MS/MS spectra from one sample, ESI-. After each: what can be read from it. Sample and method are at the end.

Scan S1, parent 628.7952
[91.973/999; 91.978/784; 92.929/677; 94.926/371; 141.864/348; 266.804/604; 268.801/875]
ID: Reads as inorganic or metal-containing ion. Confidence 0.65. Observed at 77 s. Collision energy 27.5.

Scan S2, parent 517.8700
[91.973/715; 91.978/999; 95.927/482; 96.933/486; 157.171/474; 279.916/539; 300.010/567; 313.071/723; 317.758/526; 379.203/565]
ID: Reads as inorganic or metal-containing ion. Confidence 0.65. Observed at 85 s. Collision energy 27.5.

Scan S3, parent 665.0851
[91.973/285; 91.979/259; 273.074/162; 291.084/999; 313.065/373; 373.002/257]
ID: Formula candidates: C27H26N2O14PS- (100% of fragment height). Observed at 93 s. Collision energy 27.5.

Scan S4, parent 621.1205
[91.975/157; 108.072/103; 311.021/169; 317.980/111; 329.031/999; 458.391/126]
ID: Formula candidates: C24H30O17P- (87% of fragment height). Observed at 93 s. Collision energy 27.5.

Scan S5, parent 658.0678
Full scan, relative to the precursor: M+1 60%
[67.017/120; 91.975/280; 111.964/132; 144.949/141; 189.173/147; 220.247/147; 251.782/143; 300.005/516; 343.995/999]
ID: Not annotated. Observed at 95 s. Collision energy 27.5.

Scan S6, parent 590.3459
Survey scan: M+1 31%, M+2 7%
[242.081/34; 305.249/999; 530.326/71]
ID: C29H53NO9P-; most likely C28H52NO7P as [M+HCOO]-. No structure assigned. Class: Glycerophospholipids. Confidence 0.98. Observed at 168 s. Collision energy 27.5.
Peak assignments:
305.249 = C20H33O2-
530.326 = C27H49NO7P- (C2H4O2 lost)

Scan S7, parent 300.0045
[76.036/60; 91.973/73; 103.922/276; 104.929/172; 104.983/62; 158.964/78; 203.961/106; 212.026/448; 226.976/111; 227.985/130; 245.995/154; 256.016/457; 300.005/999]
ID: Reads as inorganic or metal-containing ion. Confidence 0.80. Observed at 184 s. Collision energy 27.5.

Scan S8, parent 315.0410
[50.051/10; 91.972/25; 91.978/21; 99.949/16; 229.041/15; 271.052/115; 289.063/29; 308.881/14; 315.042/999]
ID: Precursor loses CO2 to 271.052, C3H2O3 to 229.041. Formula candidates: C12H13Cl2N4O2- (57% of fragment height). Observed at 200 s. Collision energy 27.5.

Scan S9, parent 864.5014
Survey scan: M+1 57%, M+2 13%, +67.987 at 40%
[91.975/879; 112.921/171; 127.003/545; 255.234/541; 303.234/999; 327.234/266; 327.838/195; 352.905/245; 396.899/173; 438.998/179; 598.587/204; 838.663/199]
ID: Probably PS 37:4, C43H76NO10P, as [M-H+HCOONa]-. This ion alone may not settle the call. Confidence 0.83. Observed at 522 s. Collision energy 27.5.
Peak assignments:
127.003 = C3H4NaO4-
255.234 = C16H31O2-
303.234 = C20H31O2-

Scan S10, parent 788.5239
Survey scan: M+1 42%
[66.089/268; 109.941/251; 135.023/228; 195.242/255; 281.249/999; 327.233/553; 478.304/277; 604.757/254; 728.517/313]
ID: Probably PE 40:7, C45H76NO8P, as [M-H]-. Confidence 0.88. Observed at 539 s. Collision energy 27.5.
Peak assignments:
135.023 = C4H8O3P-
281.249 = C18H33O2-

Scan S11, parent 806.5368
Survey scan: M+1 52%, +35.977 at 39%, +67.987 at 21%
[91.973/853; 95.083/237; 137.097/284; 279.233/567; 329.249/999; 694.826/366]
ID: Ion formula probably C45H77NO9P-. Confidence 0.61. Observed at 617 s. Collision energy 27.5.
Peak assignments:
137.097 = C9H13O-
279.233 = C18H31O2-
329.249 = C22H33O2-
Structure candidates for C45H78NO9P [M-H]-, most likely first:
CCCCCC=CCC=CCC=CCC=CCC=CCCC(=O)OCC(COP(=O)(O)OCCNC(=O)CCCCC)OC(=O)CCCCCCCCCCC: 0.05
CCCCCC=CCC=CCC=CCC=CCC=CCCC(=O)OCC(COP(=O)(O)OCCNC(=O)CCCCCCCCC)OC(=O)CCCCCCC: 0.05
CCCCCC=CCC=CCC=CCC=CCC=CCCC(=O)OCC(COP(=O)(O)OCCNC(=O)CCCCCCC)OC(=O)CCCCCCCCC: 0.05
not listed: 0.85

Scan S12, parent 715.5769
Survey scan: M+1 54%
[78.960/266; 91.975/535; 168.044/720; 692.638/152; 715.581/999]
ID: Probably SM 35:1;O2, C40H81N2O6P, as [M-H]-. Confidence 0.88. Observed at 630 s. Collision energy 27.5.
Peak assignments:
78.960 = O3P-
168.044 = C4H11NO4P-
715.581 = C40H80N2O6P- precursor

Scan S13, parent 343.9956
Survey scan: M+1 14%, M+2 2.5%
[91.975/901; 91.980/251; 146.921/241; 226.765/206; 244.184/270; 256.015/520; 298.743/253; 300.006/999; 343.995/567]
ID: Precursor loses CO2 to 300.006. Observed at 693 s. Collision energy 27.5.

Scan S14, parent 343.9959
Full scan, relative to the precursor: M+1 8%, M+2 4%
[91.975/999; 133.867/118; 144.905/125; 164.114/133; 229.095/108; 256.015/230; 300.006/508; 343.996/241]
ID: Precursor loses CO2 to 300.006. Formula candidates: C7H11N3O9PS- (61% of fragment height); C8H12NO10P2- (61% of fragment height). Observed at 760 s. Collision energy 27.5.

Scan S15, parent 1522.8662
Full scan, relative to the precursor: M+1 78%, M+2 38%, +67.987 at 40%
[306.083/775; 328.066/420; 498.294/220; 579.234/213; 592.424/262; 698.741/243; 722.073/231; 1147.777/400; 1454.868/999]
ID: Tentatively CCCCCCCCCCCCCC=CC(O)C(COC1OC(CO)C(OC2OC(CO)C(OC3OC(CO)C(O)C(O)C3NC(C)=O)C(OC3(C(=O)O)CC(O)C(NC(=O)CO)C(C(O)C(O)CO)O3)C2O)C(O)C1O)NC(=O)CCCCCCCCCCCCCCCCCCCCC or a related isomer (C71H129N3O27, [M-H+HCOONa]-). This ion alone may not settle the call. Confidence 0.50. Observed at 766 s. Collision energy 27.5.

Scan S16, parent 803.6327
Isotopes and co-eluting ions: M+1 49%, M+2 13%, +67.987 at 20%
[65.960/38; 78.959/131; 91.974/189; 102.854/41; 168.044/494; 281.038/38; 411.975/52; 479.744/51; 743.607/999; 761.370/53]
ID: Probably SM 38:1;O2, C43H87N2O6P, as [M+HCOO]-. Confidence 0.86. Observed at 766 s. Collision energy 27.5.
Peak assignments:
78.959 = O3P-
168.044 = C4H11NO4P-
743.607 = C42H84N2O6P- (C2H4O2 lost)

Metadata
MS platform: Thermo Q Exactive Orbitrap
Run type: pooled QC
Sample: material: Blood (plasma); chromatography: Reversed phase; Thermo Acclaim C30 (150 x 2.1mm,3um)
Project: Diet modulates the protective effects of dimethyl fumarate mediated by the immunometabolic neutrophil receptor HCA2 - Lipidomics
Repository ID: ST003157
